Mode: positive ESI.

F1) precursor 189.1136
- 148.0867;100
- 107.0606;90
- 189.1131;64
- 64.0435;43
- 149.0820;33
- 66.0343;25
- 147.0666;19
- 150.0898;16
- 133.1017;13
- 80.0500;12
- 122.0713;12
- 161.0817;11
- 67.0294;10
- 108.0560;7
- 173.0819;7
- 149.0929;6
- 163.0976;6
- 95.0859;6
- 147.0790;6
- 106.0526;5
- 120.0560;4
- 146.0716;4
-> Fragments with one fitting formula: 173.0819 C9H9N4+, 163.0976 C8H11N4+, 149.0820 C7H9N4+, 148.0867 C8H10N3+, 147.0666 C7H7N4+, 133.1017 C10H13+, 122.0713 C6H8N3+, 108.0560 C5H6N3+, 107.0606 C6H7N2+, 95.0859 C7H11+, 80.0500 C5H6N+, 67.0294 C3H3N2+, 66.0343 C4H4N+. It comes off at 646 s.

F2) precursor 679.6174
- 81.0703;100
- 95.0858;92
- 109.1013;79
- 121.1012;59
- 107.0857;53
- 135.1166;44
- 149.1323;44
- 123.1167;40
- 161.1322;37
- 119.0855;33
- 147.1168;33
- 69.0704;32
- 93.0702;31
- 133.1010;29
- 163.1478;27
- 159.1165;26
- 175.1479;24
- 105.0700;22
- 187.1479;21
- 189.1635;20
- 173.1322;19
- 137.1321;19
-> Fragments with one fitting formula: 173.1322 C13H17+, 163.1478 C12H19+, 161.1322 C12H17+, 159.1165 C12H15+, 149.1323 C11H17+, 147.1168 C11H15+, 137.1321 C10H17+, 135.1166 C10H15+, 133.1010 C10H13+, 123.1167 C9H15+, 119.0855 C9H11+, 109.1013 C8H13+, 107.0857 C8H11+, 105.0700 C8H9+, 95.0858 C7H11+, 93.0702 C7H9+, 81.0703 C6H9+, 69.0704 C5H9+. It comes off at 487 s.

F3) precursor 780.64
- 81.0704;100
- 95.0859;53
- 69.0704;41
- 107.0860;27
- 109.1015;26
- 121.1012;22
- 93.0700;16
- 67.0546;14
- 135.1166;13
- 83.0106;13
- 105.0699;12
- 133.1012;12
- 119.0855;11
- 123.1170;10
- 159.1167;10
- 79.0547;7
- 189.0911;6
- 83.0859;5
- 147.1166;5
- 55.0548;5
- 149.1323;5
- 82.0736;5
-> Fragments with one fitting formula: 159.1167 C12H15+, 147.1166 C11H15+, 135.1166 C10H15+, 133.1012 C10H13+, 123.1170 C9H15+, 119.0855 C9H11+, 109.1015 C8H13+, 107.0860 C8H11+, 105.0699 C8H9+, 95.0859 C7H11+, 93.0700 C7H9+, 83.0859 C6H11+, 81.0704 C6H9+, 79.0547 C6H7+, 69.0704 C5H9+, 67.0546 C5H7+. It comes off at 617 s.

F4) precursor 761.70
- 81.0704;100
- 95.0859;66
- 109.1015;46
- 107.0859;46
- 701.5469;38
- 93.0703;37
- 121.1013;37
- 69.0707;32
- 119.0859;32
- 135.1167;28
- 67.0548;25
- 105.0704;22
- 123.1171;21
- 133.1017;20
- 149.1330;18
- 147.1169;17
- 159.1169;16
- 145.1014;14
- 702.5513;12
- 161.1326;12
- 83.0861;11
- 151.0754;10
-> Fragments with one fitting formula: 161.1326 C12H17+, 159.1169 C12H15+, 149.1330 C11H17+, 147.1169 C11H15+, 145.1014 C11H13+, 135.1167 C10H15+, 133.1017 C10H13+, 123.1171 C9H15+, 119.0859 C9H11+, 109.1015 C8H13+, 107.0859 C8H11+, 105.0704 C8H9+, 95.0859 C7H11+, 93.0703 C7H9+, 83.0861 C6H11+, 81.0704 C6H9+. It comes off at 520 s.

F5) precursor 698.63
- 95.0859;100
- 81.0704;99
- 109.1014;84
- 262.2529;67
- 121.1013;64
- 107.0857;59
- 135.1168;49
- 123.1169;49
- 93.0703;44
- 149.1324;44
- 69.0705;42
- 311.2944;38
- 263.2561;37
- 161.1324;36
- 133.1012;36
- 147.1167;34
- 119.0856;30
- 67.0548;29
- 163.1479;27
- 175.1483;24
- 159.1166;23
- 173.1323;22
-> Fragments with one fitting formula: 173.1323 C13H17+, 163.1479 C12H19+, 161.1324 C12H17+, 159.1166 C12H15+, 149.1324 C11H17+, 147.1167 C11H15+, 135.1168 C10H15+, 133.1012 C10H13+, 123.1169 C9H15+, 119.0856 C9H11+, 109.1014 C8H13+, 107.0857 C8H11+, 95.0859 C7H11+, 93.0703 C7H9+, 81.0704 C6H9+. It comes off at 544 s.

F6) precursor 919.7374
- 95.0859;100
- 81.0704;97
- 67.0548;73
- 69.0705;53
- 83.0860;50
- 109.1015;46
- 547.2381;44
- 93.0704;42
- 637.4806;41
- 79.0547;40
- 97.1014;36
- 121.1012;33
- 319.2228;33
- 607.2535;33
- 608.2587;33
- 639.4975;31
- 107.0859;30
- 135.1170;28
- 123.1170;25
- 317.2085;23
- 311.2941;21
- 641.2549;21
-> Fragments with one fitting formula: 135.1170 C10H15+, 123.1170 C9H15+, 109.1015 C8H13+, 107.0859 C8H11+, 97.1014 C7H13+, 95.0859 C7H11+, 93.0704 C7H9+, 83.0860 C6H11+, 81.0704 C6H9+, 79.0547 C6H7+. It comes off at 600 s.

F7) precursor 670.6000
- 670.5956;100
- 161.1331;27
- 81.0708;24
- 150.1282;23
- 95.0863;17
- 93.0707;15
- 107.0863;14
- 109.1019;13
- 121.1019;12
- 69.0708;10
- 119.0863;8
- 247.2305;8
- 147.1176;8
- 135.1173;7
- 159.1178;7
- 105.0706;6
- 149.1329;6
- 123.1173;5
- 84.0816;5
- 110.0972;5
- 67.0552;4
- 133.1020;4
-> Fragments with one fitting formula: 161.1331 C12H17+, 150.1282 C10H16N+, 149.1329 C11H17+, 135.1173 C10H15+, 123.1173 C9H15+. It comes off at 525 s.

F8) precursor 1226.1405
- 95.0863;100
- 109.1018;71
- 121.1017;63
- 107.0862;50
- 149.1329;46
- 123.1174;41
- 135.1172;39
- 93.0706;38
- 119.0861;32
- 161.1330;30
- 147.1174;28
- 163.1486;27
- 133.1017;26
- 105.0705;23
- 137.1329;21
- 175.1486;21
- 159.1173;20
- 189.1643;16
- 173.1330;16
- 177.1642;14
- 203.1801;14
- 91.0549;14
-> Fragments with one fitting formula: 173.1330 C13H17+, 163.1486 C12H19+, 161.1330 C12H17+, 159.1173 C12H15+, 149.1329 C11H17+, 147.1174 C11H15+, 137.1329 C10H17+, 135.1172 C10H15+, 133.1017 C10H13+, 123.1174 C9H15+, 119.0861 C9H11+, 109.1018 C8H13+, 107.0862 C8H11+, 105.0705 C8H9+. It comes off at 527 s.

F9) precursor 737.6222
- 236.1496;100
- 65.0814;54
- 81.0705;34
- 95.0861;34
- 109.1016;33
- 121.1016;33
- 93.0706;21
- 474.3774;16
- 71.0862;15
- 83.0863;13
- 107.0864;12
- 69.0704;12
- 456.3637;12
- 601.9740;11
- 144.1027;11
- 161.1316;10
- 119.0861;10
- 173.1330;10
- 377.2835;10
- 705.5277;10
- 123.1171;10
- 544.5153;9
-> Fragments with one fitting formula: 173.1330 C13H17+, 123.1171 C9H15+, 119.0861 C9H11+, 109.1016 C8H13+, 95.0861 C7H11+, 69.0704 C5H9+. It comes off at 485 s.

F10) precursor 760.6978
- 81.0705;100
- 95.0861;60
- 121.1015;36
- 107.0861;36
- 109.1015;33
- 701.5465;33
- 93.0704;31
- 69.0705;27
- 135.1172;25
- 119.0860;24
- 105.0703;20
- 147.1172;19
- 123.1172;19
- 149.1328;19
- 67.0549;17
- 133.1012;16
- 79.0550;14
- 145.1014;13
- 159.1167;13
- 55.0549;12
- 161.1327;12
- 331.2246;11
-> Fragments with one fitting formula: 161.1327 C12H17+, 159.1167 C12H15+, 149.1328 C11H17+, 147.1172 C11H15+, 145.1014 C11H13+, 135.1172 C10H15+, 133.1012 C10H13+, 123.1172 C9H15+, 119.0860 C9H11+, 109.1015 C8H13+, 107.0861 C8H11+, 105.0703 C8H9+, 95.0861 C7H11+, 93.0704 C7H9+. It comes off at 522 s.

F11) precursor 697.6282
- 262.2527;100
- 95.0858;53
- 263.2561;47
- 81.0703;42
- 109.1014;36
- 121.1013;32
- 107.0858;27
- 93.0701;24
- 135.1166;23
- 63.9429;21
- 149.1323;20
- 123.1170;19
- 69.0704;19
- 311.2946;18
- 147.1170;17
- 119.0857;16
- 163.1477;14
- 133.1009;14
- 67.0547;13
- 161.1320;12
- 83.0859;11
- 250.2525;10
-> Fragments with one fitting formula: 149.1323 C11H17+, 147.1170 C11H15+, 135.1166 C10H15+, 133.1009 C10H13+, 123.1170 C9H15+, 119.0857 C9H11+, 109.1014 C8H13+, 107.0858 C8H11+, 95.0858 C7H11+, 93.0701 C7H9+, 83.0859 C6H11+, 81.0703 C6H9+, 69.0704 C5H9+, 67.0547 C5H7+. It comes off at 546 s.

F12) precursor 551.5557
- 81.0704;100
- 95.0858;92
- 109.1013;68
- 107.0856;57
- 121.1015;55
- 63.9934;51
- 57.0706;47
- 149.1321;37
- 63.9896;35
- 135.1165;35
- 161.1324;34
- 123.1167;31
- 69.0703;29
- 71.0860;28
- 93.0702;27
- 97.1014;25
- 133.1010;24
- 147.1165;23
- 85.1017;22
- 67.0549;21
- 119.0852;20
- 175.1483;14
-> Fragments with one fitting formula: 161.1324 C12H17+, 149.1321 C11H17+, 147.1165 C11H15+, 135.1165 C10H15+, 133.1010 C10H13+, 123.1167 C9H15+, 119.0852 C9H11+, 109.1013 C8H13+, 107.0856 C8H11+, 97.1014 C7H13+, 95.0858 C7H11+, 93.0702 C7H9+, 85.1017 C6H13+, 81.0704 C6H9+, 71.0860 C5H11+, 69.0703 C5H9+. It comes off at 631 s.

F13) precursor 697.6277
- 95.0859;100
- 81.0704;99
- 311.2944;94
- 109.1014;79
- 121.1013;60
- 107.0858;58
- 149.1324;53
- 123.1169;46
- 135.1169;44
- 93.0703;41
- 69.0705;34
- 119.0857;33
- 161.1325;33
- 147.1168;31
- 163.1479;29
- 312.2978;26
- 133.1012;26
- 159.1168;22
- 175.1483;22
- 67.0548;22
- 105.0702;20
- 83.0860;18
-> Fragments with one fitting formula: 163.1479 C12H19+, 161.1325 C12H17+, 159.1168 C12H15+, 149.1324 C11H17+, 147.1168 C11H15+, 135.1169 C10H15+, 133.1012 C10H13+, 123.1169 C9H15+, 119.0857 C9H11+, 109.1014 C8H13+, 107.0858 C8H11+, 105.0702 C8H9+, 95.0859 C7H11+, 93.0703 C7H9+, 83.0860 C6H11+, 81.0704 C6H9+, 67.0548 C5H7+. It comes off at 487 s.

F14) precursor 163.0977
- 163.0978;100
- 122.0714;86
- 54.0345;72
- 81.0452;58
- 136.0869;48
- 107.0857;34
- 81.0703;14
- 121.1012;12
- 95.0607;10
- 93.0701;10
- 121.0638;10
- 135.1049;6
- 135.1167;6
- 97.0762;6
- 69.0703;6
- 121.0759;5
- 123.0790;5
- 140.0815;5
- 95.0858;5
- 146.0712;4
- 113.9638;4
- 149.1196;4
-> Fragments with one fitting formula: 136.0869 C7H10N3+, 122.0714 C6H8N3+, 121.0759 C7H9N2+, 107.0857 C8H11+, 95.0858 C7H11+, 95.0607 C5H7N2+, 93.0701 C7H9+, 81.0452 C4H5N2+, 69.0703 C5H9+. It comes off at 530 s.

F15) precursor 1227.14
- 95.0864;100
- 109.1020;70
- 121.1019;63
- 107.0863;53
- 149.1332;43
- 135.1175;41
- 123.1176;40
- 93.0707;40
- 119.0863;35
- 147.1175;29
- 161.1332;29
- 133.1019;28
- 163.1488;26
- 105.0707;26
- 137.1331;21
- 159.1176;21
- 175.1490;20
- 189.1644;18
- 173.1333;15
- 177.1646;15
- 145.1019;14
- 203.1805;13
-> Fragments with one fitting formula: 137.1331 C10H17+. It comes off at 526 s.

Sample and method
Sample origin: Euphorbiaceae
MS platform: Q-Exactive Plus
Study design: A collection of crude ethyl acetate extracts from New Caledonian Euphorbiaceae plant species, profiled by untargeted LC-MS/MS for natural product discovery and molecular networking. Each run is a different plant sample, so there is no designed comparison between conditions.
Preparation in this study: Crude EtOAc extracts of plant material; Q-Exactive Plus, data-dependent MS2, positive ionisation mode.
Material: plant crude extract
Setting: New Caledonia
Extract: ethyl acetate
Method: Q-Exactive Plus, ddMS2, positive mode
Title: New Caledonian Euphorbiaceae part1
